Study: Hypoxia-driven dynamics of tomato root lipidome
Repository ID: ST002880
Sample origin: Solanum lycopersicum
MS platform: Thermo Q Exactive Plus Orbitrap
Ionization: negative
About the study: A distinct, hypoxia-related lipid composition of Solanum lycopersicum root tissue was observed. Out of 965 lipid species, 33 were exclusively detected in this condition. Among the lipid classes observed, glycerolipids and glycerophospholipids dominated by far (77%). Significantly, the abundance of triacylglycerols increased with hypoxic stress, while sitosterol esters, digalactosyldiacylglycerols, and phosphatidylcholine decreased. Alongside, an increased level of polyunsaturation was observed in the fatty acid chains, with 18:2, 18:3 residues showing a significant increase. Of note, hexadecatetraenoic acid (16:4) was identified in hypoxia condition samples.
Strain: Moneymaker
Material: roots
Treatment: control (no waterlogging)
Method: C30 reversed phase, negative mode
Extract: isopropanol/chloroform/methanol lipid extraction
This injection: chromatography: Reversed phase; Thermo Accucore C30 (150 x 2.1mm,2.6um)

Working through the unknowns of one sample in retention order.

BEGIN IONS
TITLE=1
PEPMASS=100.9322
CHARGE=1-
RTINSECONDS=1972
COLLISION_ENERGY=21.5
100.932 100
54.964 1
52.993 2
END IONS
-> Reads as inorganic or metal-containing ion. This scan alone may not settle the call. Confidence 0.77.

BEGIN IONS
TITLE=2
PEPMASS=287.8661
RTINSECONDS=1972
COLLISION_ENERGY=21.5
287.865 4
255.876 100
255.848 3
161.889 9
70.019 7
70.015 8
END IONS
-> Reads as inorganic or metal-containing ion. This scan alone may not settle the call. Confidence 0.78.

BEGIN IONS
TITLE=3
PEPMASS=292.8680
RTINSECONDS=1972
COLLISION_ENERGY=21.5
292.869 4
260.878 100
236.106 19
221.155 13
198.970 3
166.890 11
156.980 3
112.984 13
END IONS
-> Reads as inorganic or metal-containing ion. Confidence 0.80.

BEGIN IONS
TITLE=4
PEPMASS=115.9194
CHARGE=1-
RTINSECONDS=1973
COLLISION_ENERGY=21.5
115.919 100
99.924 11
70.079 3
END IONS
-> Reads as inorganic or metal-containing ion. This scan alone may not settle the call. Confidence 0.78.

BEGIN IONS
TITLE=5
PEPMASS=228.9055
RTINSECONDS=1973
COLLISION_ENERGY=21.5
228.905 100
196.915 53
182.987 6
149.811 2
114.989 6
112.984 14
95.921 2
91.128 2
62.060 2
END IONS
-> Reads as inorganic or metal-containing ion. Confidence 0.80.

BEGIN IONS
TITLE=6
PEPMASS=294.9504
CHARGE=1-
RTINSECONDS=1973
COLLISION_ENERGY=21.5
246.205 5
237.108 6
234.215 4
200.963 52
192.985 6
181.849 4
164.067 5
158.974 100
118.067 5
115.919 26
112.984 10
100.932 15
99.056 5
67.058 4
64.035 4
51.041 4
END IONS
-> Reads as inorganic or metal-containing ion. Confidence 0.80.

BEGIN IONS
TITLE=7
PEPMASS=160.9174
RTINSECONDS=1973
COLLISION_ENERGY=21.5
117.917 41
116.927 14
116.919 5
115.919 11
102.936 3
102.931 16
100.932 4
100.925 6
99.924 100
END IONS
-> Reads as inorganic or metal-containing ion. Confidence 0.80. The spectrum may be mixed.

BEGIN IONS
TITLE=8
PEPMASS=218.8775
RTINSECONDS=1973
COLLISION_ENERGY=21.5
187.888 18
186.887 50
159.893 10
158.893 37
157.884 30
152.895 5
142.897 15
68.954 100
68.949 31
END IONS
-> Reads as inorganic or metal-containing ion. Confidence 0.80.
